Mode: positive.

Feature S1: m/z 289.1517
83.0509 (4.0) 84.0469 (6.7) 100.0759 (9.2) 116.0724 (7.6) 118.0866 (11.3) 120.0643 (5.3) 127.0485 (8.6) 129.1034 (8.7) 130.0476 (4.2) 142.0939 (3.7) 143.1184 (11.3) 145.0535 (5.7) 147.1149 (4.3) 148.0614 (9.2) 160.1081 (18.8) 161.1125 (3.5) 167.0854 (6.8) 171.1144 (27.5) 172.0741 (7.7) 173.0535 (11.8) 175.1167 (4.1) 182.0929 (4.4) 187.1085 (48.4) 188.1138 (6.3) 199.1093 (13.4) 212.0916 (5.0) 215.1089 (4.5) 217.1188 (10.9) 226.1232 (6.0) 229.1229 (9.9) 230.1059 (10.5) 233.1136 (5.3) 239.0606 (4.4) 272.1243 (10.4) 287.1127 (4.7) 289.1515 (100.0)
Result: Ion C11H21N4O5+, likely [M+H]+ of C11H20N4O5; structure open. A better scan would help confirm this. Eluted at 0.7 min.
Peaks: 289.1515: C11H21N4O5+ precursor; 272.1243: C11H18N3O5+; 233.1136: C9H17N2O5+; 217.1188: C9H17N2O4+; 212.0916: C10H14NO4+; 199.1093: C9H15N2O3+; 187.1085: C8H15N2O3+; 182.0929: C8H12N3O2+; 171.1144: C8H15N2O2+; 160.1081: C6H14N3O2+; 148.0614: C5H10NO4+; 143.1184: C7H15N2O+; 129.1034: C6H13N2O+; 118.0866: C5H12NO2+; 116.0724: C5H10NO2+; 100.0759: C5H10NO+; 83.0509: C5H7O+

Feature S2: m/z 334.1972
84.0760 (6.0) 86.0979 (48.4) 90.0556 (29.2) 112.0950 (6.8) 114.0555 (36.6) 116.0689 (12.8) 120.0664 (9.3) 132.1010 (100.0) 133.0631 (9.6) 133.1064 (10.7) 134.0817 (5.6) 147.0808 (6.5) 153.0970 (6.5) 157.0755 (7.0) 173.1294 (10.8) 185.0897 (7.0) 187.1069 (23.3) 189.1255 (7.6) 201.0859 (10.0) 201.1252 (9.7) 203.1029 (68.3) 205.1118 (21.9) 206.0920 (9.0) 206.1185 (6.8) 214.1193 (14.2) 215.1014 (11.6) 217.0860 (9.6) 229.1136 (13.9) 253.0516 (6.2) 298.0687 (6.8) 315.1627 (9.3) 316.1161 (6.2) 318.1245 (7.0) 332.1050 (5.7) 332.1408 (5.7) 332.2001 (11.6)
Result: Small ions: 114.0555 C5H8NO2+, 90.0556 C3H8NO2+, 86.0979 C5H12N+. Tentative formulas, best first: C14H28N3O6+ (score 0.11, explains 81%). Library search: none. Eluted at 0.7 min.

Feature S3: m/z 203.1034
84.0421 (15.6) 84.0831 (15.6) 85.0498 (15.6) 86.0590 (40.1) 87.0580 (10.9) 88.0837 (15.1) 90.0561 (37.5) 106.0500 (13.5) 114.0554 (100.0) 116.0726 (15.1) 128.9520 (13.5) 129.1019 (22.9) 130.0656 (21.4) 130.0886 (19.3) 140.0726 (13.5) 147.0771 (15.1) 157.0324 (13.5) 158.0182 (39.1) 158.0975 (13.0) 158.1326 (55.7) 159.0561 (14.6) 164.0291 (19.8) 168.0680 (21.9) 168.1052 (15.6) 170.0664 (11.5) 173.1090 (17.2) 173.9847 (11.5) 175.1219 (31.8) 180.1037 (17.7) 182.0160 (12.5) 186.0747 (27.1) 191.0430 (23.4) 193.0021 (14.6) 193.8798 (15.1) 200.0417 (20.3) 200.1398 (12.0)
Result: Ion formula probably C8H15N2O4+. A better scan would help confirm this. Eluted at 0.7 min.

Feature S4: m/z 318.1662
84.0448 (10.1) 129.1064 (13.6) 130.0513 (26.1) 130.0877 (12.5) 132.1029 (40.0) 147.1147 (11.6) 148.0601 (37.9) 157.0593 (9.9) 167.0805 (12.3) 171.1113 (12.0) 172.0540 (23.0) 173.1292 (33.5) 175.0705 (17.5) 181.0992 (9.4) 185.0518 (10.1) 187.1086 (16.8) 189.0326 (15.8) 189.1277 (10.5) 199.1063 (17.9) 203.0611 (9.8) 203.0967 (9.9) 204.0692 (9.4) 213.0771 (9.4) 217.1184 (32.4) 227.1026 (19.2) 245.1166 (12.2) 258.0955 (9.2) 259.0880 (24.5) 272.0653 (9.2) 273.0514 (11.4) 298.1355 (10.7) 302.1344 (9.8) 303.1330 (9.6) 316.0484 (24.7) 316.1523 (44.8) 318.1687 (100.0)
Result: Ion formula probably C13H24N3O6+. A better scan would help confirm this. Eluted at 0.7 min.
Peaks: 318.1687: C13H24N3O6+ precursor; 302.1344: C12H20N3O6+; 258.0955: C11H16NO6+; 227.1026: C10H15N2O4+; 217.1184: C9H17N2O4+; 213.0771: C10H13O5+; 199.1063: C9H15N2O3+; 187.1086: C8H15N2O3+; 181.0992: C9H13N2O2+; 175.0705: C6H11N2O4+; 173.1292: C8H17N2O2+; 171.1113: C8H15N2O2+; 167.0805: C8H11N2O2+; 157.0593: C6H9N2O3+; 148.0601: C5H10NO4+; 147.1147: C6H15N2O2+; 132.1029: C6H14NO2+; 130.0877: C6H12NO2+; 130.0513: C5H8NO3+; 84.0448: C4H6NO+

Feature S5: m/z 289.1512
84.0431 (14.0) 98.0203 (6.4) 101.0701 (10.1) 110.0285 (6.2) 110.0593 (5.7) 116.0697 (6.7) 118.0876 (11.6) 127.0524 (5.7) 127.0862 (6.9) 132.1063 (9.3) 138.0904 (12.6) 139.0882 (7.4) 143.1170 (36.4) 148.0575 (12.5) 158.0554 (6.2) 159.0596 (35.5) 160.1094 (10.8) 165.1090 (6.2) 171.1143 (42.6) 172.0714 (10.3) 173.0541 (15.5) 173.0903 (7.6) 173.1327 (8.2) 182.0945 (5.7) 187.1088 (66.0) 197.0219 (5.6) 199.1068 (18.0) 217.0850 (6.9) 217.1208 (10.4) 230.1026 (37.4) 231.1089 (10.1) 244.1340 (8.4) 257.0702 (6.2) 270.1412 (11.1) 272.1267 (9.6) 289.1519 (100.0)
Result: Ion C11H21N4O5+, likely [M+H]+ of C11H20N4O5; structure open. A better scan would help confirm this. Eluted at 0.8 min.
Peaks: 289.1519: C11H21N4O5+ precursor; 272.1267: C11H18N3O5+; 230.1026: C10H16NO5+; 217.1208: C9H17N2O4+; 199.1068: C9H15N2O3+; 187.1088: C8H15N2O3+; 172.0714: C6H10N3O3+; 171.1143: C8H15N2O2+; 160.1094: C6H14N3O2+; 158.0554: C5H8N3O3+; 143.1170: C7H15N2O+; 139.0882: C7H11N2O+; 127.0862: C6H11N2O+; 118.0876: C5H12NO2+; 110.0593: C6H8NO+; 101.0701: C4H9N2O+

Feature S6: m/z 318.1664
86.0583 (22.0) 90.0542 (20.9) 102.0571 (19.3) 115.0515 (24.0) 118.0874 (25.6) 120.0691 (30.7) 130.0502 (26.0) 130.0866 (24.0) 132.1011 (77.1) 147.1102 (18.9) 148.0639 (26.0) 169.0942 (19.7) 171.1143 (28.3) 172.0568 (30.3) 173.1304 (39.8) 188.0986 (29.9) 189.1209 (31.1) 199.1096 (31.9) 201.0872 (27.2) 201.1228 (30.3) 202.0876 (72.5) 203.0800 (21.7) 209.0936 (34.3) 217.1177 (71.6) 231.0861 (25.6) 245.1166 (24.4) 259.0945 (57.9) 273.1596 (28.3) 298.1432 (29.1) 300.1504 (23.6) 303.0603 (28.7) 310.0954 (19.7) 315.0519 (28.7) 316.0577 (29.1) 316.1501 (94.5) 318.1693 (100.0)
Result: Ion formula probably C13H24N3O6+. A better scan would help confirm this. Eluted at 0.8 min.
Peaks: 318.1693: C13H24N3O6+ precursor; 259.0945: C10H15N2O6+; 231.0861: C10H15O6+; 217.1177: C9H17N2O4+; 209.0936: C10H13N2O3+; 203.0800: C11H11N2O2+; 202.0876: C12H12NO2+; 201.1228: C9H17N2O3+; 201.0872: C8H13N2O4+; 199.1096: C9H15N2O3+; 173.1304: C8H17N2O2+; 171.1143: C8H15N2O2+; 132.1011: C6H14NO2+; 130.0866: C6H12NO2+; 130.0502: C5H8NO3+; 118.0874: C5H12NO2+; 115.0515: C4H7N2O2+; 90.0542: C3H8NO2+

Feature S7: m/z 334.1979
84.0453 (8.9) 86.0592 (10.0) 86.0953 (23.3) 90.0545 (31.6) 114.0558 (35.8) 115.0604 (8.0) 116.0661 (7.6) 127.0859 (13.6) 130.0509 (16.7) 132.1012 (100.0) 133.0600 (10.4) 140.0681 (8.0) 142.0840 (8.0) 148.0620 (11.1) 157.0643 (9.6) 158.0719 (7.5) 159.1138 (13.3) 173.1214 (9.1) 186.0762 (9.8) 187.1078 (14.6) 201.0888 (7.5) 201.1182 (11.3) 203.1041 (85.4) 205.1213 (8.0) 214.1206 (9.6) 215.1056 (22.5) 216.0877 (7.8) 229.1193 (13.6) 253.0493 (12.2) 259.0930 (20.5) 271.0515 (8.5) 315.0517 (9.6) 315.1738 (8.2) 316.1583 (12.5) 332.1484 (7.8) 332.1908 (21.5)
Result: Small ions: 114.0558 C5H8NO2+, 90.0545 C3H8NO2+, 86.0953 C5H12N+, 86.0592 C4H8NO+, 84.0453 C4H6NO+. Tentative formulas, best first: C14H28N3O6+ (score 0.13, explains 79%). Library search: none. Eluted at 0.8 min.

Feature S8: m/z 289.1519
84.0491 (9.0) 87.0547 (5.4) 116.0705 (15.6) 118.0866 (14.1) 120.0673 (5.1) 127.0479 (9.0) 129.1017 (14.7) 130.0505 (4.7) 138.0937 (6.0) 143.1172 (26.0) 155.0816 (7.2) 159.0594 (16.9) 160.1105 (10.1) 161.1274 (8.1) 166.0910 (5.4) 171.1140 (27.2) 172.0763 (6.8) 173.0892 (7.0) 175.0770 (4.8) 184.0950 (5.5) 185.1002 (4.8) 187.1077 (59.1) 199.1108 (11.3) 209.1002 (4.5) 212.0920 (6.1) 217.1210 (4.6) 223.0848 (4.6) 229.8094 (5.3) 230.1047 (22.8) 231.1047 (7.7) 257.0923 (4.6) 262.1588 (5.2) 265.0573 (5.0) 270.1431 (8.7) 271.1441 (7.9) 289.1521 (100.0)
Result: Ion C11H21N4O5+, likely [M+H]+ of C11H20N4O5; structure open. A better scan would help confirm this. Eluted at 0.8 min.
Peaks: 289.1521: C11H21N4O5+ precursor; 230.1047: C10H16NO5+; 217.1210: C9H17N2O4+; 212.0920: C10H14NO4+; 187.1077: C8H15N2O3+; 171.1140: C8H15N2O2+; 161.1274: C7H17N2O2+; 155.0816: C7H11N2O2+; 143.1172: C7H15N2O+; 130.0505: C5H8NO3+; 129.1017: C6H13N2O+; 120.0673: C4H10NO3+; 118.0866: C5H12NO2+; 116.0705: C5H10NO2+; 87.0547: C3H7N2O+

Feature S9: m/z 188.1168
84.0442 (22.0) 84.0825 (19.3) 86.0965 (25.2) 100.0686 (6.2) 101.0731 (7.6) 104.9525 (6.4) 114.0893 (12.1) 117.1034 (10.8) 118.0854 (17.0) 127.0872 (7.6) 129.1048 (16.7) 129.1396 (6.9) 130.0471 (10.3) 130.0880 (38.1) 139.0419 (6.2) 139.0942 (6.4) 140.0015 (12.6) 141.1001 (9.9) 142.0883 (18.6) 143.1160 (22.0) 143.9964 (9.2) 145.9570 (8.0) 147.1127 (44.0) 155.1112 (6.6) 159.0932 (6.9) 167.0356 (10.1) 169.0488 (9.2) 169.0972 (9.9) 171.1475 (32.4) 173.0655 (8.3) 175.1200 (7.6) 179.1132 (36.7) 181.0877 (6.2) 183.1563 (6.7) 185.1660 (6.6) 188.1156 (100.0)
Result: Small ions: 130.0880 C6H12NO2+, 117.1034 C5H13N2O+, 86.0965 C5H12N+, 84.0825 C5H10N+. Formula: undetermined. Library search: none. Eluted at 0.8 min.

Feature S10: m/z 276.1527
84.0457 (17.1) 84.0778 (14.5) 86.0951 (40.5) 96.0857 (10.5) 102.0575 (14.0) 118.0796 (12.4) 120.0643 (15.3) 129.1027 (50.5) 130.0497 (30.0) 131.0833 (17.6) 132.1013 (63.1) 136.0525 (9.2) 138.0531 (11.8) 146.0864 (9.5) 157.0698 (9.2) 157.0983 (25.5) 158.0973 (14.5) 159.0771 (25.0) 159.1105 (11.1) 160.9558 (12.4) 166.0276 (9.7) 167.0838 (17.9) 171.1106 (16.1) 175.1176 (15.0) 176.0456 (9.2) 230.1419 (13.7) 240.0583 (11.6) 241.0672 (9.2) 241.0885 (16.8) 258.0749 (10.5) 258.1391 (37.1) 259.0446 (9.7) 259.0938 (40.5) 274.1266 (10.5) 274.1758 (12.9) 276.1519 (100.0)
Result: Small ions: 158.0973 C11H12N+, 120.0643 C4H10NO3+, 86.0951 C5H12N+. Tentative formulas, best first: C11H22N3O5+ (score 0.11, explains 51%). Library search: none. Eluted at 0.8 min.

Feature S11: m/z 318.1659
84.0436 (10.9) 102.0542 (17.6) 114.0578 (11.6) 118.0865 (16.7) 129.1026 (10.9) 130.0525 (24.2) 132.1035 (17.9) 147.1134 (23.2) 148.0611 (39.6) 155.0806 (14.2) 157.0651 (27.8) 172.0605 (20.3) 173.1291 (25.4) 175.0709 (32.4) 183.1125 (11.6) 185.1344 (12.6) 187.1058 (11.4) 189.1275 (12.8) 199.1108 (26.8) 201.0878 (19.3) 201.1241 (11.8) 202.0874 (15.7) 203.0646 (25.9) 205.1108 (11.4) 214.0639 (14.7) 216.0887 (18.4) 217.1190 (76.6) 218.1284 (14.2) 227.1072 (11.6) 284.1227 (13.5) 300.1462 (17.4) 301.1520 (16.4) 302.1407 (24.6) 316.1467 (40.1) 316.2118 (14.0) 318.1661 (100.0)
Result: Ion formula probably C13H24N3O6+. A better scan would help confirm this. Eluted at 0.8 min.
Peaks: 318.1661: C13H24N3O6+ precursor; 284.1227: C12H18N3O5+; 218.1284: C12H16N3O+; 217.1190: C9H17N2O4+; 216.0887: C9H14NO5+; 203.0646: C7H11N2O5+; 202.0874: C12H12NO2+; 201.1241: C9H17N2O3+; 201.0878: C8H13N2O4+; 183.1125: C9H15N2O2+; 175.0709: C6H11N2O4+; 173.1291: C8H17N2O2+; 172.0605: C7H10NO4+; 157.0651: C11H9O+; 155.0806: C7H11N2O2+; 148.0611: C5H10NO4+; 147.1134: C6H15N2O2+; 132.1035: C6H14NO2+; 129.1026: C6H13N2O+; 118.0865: C5H12NO2+; 102.0542: C4H8NO2+; 84.0436: C4H6NO+

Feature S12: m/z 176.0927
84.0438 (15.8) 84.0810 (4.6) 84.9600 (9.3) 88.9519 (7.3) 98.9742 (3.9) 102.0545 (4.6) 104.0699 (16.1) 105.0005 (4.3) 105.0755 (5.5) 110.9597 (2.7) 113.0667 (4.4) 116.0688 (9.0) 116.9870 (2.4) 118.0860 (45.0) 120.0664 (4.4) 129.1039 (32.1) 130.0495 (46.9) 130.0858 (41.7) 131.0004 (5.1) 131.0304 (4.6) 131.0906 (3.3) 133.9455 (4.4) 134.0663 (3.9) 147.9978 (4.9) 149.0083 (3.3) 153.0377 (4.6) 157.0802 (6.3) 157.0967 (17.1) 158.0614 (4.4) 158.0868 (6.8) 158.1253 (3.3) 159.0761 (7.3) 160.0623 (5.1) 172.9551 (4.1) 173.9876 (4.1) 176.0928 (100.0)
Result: [M+H]+ of C7H13NO4; best candidate, uncertain: Poly(gamma-ethyl L-glutamate), CCOC(=O)CCC(N)C(=O)O. Eluted at 0.8 min.
Peaks: 176.0928: C7H14NO4+ precursor; 160.0623: C6H10NO4+; 130.0858: C6H12NO2+; 130.0495: C5H8NO3+; 120.0664: C4H10NO3+; 118.0860: C5H12NO2+; 104.0699: C4H10NO2+; 102.0545: C4H8NO2+; 84.0810: C5H10N+; 84.0438: C4H6NO+
Chance of each structure for C7H13NO4 [M+H]+: Poly(gamma-ethyl L-glutamate), CCOC(=O)CCC(N)C(=O)O 0.55; 2-(ethylamino)pentanedioic acid, CCNC(CCC(=O)O)C(=O)O 0.04; 4-amino-5-ethoxy-5-oxopentanoic acid, CCOC(=O)C(N)CCC(=O)O 0.03; not listed 0.38

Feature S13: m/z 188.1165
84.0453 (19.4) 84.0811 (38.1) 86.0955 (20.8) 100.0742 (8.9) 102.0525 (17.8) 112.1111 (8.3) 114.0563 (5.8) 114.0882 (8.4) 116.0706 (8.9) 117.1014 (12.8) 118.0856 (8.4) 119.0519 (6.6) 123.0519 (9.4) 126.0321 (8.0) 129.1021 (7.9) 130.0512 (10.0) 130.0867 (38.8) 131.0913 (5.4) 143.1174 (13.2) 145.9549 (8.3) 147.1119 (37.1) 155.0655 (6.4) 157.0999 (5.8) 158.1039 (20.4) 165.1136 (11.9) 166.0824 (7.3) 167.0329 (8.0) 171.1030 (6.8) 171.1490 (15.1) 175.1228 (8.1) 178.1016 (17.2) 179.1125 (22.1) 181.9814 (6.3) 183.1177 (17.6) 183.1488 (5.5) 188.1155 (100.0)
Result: Small ions: 147.1119 C6H15N2O2+, 118.0856 C5H12NO2+, 117.1014 C5H13N2O+, 116.0706 C5H10NO2+, 114.0563 C5H8NO2+, 112.1111 C7H14N+, 86.0955 C5H12N+, 84.0811 C5H10N+. Formula: undetermined. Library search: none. Eluted at 0.8 min.

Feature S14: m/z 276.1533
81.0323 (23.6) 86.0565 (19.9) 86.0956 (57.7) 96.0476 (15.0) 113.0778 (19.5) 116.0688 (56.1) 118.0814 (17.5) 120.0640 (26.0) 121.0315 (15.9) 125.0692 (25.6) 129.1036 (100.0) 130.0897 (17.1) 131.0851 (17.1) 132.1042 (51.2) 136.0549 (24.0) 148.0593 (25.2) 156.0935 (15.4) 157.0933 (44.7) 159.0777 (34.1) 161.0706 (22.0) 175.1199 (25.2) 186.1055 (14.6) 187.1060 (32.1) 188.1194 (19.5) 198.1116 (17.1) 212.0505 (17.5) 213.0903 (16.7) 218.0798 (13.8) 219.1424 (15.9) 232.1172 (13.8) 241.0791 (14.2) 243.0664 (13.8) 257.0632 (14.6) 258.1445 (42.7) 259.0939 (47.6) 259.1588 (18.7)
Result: Neutral losses: H2O to 258.1445. Small ions: 120.0640 C4H10NO3+, 86.0956 C5H12N+. Formula: undetermined. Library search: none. Eluted at 0.8 min.

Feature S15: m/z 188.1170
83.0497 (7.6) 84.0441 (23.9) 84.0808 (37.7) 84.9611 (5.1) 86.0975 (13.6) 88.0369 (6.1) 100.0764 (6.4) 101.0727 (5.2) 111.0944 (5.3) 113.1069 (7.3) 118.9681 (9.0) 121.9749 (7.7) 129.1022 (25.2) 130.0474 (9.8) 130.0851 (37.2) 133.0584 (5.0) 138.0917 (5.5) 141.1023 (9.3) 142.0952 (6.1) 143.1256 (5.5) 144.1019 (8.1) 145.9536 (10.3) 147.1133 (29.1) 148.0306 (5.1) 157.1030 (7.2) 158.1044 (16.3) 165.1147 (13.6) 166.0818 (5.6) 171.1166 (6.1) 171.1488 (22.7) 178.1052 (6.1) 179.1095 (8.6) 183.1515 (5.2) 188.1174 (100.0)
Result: Small ions: 113.1069 C6H13N2+, 101.0727 C4H9N2O+, 86.0975 C5H12N+, 84.0808 C5H10N+. Formula: undetermined. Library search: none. Eluted at 0.8 min.

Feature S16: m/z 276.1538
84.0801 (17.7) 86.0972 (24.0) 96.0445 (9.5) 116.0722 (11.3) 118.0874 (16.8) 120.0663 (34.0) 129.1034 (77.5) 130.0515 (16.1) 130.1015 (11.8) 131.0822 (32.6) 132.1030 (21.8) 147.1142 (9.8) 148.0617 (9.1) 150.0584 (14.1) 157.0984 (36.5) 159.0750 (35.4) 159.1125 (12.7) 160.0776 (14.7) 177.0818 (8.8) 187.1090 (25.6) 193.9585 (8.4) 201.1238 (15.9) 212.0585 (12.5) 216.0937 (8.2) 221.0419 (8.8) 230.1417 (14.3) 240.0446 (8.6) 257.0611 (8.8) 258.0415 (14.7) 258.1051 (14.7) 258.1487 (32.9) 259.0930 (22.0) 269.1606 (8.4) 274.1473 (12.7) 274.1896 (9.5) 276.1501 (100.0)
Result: Neutral losses: C2H5NO2 to 201.1238. Small ions: 118.0874 C5H12NO2+, 86.0972 C5H12N+, 84.0801 C5H10N+. Tentative formulas, best first: C11H22N3O5+ (score 0.09, explains 73%). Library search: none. Eluted at 0.8 min.

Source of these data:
Organism or sample type: Mus musculus
Instrument: maXis
Preparation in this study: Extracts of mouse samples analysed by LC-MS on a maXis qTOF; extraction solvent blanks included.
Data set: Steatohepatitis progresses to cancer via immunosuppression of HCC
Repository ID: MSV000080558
